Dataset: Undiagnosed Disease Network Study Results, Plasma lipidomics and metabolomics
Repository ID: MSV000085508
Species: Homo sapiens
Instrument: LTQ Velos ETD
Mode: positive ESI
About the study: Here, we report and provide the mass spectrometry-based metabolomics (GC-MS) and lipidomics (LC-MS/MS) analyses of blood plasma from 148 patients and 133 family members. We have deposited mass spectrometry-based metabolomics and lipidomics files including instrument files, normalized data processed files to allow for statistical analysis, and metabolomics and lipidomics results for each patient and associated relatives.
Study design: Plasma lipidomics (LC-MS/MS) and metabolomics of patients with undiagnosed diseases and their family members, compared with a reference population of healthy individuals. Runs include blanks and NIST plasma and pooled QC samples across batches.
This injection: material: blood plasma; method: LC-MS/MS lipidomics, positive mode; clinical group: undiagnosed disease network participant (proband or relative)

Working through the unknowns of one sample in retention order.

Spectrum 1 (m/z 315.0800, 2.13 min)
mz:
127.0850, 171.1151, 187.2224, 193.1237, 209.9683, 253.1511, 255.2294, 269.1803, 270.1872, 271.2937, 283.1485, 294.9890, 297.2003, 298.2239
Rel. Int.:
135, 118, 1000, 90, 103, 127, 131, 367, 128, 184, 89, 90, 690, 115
Best ion formula, uncertain: C10H16N2NaO8+. This ion alone may not settle the call. Much of the strong signal is not assigned to this ion.

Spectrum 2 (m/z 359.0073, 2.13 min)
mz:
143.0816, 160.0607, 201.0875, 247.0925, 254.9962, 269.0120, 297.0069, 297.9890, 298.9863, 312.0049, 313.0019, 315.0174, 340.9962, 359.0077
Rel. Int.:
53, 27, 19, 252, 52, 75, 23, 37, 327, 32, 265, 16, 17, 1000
Neutral losses: CH2O2 to 313.0019, C2H4O2 to 298.9863. Small ions: 143.0816 C6H11N2O2+.

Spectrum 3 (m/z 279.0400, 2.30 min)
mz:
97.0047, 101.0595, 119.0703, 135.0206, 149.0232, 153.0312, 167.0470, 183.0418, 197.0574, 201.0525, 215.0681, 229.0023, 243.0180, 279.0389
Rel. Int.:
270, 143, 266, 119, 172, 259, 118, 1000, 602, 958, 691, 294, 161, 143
Small ions: 119.0703 C5H11O3+.

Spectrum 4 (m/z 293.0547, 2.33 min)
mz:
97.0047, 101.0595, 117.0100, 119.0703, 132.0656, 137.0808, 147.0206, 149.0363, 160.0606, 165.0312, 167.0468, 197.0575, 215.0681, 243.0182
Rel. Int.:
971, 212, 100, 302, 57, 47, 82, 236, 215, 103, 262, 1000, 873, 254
Reads as inorganic or metal-containing ion. A better scan would help confirm this. (p = 0.78)

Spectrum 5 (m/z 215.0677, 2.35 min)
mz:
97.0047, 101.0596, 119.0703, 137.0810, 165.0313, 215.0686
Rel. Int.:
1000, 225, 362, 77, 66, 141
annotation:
CH6O3P+, C5H9O2+, C5H11O3+ (CH5O3P lost), -, C5H10O4P+ (CH6O2 lost), precursor
Best ion formula, uncertain: C6H16O6P+. (p = 0.68)

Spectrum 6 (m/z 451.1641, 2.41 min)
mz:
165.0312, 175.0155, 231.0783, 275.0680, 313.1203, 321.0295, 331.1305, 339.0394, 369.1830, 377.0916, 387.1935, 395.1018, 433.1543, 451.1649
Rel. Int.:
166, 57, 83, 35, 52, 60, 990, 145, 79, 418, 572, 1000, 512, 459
Neutral losses: H2O to 433.1543, C4H8 to 395.1018. Formula candidates: C19H33O8P2+ 0.50. The first would be C19H32O8P2 as [M+H]+. Assuming C19H33O8P2+: main product ions: 433.1543 C19H31O7P2+, 395.1018 C15H25O8P2+, 377.0916 C15H23O7P2+, 369.1830 C19H30O5P+, 339.0394 C11H17O8P2+, 321.0295 C11H15O7P2+, 313.1203 C15H22O5P+, 231.0783 C10H16O4P+, 175.0155 C6H8O4P+, 165.0312 C5H10O4P+.

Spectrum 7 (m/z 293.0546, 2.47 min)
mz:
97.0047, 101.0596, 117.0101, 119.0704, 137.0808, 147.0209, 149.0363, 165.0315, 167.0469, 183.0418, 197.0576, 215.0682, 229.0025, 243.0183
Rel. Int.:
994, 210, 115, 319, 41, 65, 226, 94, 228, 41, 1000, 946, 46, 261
Reads as inorganic or metal-containing ion. A better scan would help confirm this. (p = 0.78)

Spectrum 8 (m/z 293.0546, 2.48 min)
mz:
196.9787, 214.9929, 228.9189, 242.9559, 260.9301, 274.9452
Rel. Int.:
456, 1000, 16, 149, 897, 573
Reads as inorganic or metal-containing ion. A better scan would help confirm this. (p = 0.78)

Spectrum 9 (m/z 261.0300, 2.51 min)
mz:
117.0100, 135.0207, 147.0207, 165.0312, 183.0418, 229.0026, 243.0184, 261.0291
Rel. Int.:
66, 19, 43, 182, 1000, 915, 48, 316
Reads as metal adduct ion. (p = 0.72)

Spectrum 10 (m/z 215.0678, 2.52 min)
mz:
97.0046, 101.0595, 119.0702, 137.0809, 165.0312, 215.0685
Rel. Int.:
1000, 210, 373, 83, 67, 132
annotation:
CH6O3P+, C5H9O2+, C5H11O3+ (CH5O3P lost), -, C5H10O4P+ (CH6O2 lost), precursor
Best ion formula, uncertain: C6H16O6P+. (p = 0.68)

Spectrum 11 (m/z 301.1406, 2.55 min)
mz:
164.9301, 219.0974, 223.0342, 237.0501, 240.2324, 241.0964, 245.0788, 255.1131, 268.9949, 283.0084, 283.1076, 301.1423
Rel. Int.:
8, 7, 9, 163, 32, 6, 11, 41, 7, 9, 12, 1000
Ion formula C16H22NaO4+; adduct and structure open. This ion alone may not settle the call.

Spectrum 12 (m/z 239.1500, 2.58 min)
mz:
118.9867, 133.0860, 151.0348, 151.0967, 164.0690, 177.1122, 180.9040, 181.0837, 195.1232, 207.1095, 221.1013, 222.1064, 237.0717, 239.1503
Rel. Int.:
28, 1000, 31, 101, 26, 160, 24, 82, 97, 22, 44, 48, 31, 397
Small ions: 151.0967 C6H15O4+, 133.0860 C6H13O3+.

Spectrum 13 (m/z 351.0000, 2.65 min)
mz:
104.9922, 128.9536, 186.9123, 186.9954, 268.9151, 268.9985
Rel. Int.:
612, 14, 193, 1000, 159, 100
Reads as salt cluster ion (C8H12O8Na5+). (p = 0.88)

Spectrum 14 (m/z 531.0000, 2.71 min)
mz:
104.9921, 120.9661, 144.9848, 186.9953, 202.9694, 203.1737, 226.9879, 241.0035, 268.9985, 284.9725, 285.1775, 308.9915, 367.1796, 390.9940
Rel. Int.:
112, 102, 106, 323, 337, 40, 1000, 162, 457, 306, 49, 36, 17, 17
Reads as inorganic or metal-containing ion. A better scan would help confirm this. (p = 0.78)

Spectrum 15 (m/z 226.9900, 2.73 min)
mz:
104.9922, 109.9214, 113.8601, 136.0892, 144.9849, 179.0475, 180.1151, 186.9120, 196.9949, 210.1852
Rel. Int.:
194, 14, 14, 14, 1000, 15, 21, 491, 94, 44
Reads as inorganic or metal-containing ion. (p = 0.80)

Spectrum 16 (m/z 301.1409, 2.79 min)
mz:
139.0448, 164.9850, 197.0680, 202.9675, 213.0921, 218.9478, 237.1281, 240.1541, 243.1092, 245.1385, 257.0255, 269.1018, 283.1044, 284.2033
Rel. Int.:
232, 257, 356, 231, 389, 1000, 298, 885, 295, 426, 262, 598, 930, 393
Best ion formula, uncertain: C16H22NaO4+. A better scan would help confirm this. Much of the strong signal is not assigned to this ion.

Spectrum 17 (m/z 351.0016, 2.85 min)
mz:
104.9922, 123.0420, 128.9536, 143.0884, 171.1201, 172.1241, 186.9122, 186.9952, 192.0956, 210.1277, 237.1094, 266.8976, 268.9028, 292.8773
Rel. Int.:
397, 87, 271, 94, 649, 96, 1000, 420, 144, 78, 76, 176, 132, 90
Reads as salt cluster ion (C8H12O8Na5+). A better scan would help confirm this. (p = 0.95)

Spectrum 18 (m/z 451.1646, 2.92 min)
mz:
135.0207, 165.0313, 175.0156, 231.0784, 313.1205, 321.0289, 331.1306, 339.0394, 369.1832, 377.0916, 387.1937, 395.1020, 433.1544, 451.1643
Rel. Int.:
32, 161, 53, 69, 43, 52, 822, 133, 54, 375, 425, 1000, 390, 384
Neutral losses: H2O to 433.1544, C4H8 to 395.1020. Formula candidates: C19H33O8P2+ 0.32.

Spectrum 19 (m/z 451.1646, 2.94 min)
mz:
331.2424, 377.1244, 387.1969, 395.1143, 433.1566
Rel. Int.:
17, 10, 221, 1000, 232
Formula candidates: C28H23N2O4+ 0.70. The first would be C28H22N2O4 as [M+H]+.

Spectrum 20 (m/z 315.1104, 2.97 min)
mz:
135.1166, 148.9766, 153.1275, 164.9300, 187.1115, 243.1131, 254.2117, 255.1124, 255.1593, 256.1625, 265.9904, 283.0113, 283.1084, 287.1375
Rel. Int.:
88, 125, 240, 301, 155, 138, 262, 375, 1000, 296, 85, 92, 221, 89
Small ions: 153.1275 C10H17O+, 135.1166 C10H15+.

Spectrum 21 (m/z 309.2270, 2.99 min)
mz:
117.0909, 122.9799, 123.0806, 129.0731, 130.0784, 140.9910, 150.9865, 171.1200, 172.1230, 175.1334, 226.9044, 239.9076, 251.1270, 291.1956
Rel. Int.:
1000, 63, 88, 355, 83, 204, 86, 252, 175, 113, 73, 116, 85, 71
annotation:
C6H13O2+, -, C8H11O+, -, -, -, -, -, -, C9H19O3+, -, -, -, -
Best ion formula, uncertain: C15H33O6+. A better scan would help confirm this. (p = 0.68).
Structure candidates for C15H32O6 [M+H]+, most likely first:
PPG (5), CC(O)COC(C)COC(C)COC(C)COC(C)CO, p=0.14
not listed, p=0.86

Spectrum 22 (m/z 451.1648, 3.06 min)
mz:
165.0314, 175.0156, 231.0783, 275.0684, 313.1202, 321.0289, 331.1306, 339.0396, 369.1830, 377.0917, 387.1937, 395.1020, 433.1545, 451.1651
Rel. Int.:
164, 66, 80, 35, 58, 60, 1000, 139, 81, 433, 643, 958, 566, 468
Neutral losses: H2O to 433.1545, C4H8 to 395.1020. Formula candidates: C19H33O8P2+ 0.14.

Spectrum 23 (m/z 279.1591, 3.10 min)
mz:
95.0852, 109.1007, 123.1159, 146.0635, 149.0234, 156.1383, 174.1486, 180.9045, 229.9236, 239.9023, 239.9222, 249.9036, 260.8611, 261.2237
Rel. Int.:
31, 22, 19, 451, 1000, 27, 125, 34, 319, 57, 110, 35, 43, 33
Ion formula C16H23O4+; adduct and structure open. A better scan would help confirm this.

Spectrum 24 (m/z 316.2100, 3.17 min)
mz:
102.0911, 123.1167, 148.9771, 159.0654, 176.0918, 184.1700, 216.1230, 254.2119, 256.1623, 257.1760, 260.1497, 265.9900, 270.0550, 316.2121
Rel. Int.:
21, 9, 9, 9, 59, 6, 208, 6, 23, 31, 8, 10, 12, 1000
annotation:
C5H12NO+, C9H15+, -, C7H11O4+, C7H14NO4+, -, C10H18NO4+, -, -, -, -, -, -, precursor
Ion C16H30NO5+, likely [M+H]+ of C16H29NO5; structure open. (p = 0.77).
Structure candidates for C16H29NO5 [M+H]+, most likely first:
COC(=O)CCC(=O)OCCN1C(C)(C)CC(O)CC1(C)C, p=0.37
C=C(CC(=O)OC)OOCCN1C(C)(C)CC(O)CC1(C)C, p=0.17
not listed, p=0.46

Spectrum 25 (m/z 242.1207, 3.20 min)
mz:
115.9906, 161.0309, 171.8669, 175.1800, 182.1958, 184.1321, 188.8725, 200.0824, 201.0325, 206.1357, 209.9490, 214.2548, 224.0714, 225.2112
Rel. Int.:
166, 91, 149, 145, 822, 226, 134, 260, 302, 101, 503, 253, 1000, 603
Best ion formula, uncertain: C12H20NO2S+. A better scan would help confirm this. Much of the strong signal is not assigned to this ion.

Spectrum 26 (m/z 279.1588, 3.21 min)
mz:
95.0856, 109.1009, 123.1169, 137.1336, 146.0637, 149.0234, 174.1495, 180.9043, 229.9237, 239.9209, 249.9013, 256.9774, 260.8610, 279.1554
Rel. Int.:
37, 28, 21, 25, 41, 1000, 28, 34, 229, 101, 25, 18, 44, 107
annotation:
-, -, -, -, -, C8H5O3+, -, -, -, -, -, -, -, -
Tentatively Dibutyl phthalate, CCCCOC(=O)c1ccccc1C(=O)OCCCC or a related isomer (C16H22O4, [M+H]+). (p = 0.67).
Structure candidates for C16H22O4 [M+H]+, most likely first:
Dibutyl phthalate, CCCCOC(=O)c1ccccc1C(=O)OCCCC, p=0.67
not listed, p=0.33

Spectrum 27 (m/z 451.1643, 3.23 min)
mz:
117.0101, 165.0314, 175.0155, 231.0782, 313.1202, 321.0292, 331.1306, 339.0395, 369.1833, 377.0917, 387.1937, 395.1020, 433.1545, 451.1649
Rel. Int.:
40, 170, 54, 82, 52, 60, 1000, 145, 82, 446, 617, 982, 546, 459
Neutral losses: H2O to 433.1545, C4H8 to 395.1020. Formula candidates: C19H33O8P2+ 0.34.

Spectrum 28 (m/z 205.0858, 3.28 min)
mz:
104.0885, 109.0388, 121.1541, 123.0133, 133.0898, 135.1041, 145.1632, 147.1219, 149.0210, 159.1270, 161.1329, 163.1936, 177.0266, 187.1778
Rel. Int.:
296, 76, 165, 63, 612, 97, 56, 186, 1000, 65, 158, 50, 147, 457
Ion formula C12H13O3+; adduct and structure open. A better scan would help confirm this. Much of the strong signal is not assigned to this ion.

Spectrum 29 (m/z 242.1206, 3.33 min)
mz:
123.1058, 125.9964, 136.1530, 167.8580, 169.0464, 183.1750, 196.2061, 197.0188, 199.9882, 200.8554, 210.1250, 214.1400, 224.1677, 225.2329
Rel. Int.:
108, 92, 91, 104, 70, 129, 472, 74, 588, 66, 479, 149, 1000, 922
Best ion formula, uncertain: C12H20NO2S+. A better scan would help confirm this. Much of the strong signal is not assigned to this ion.
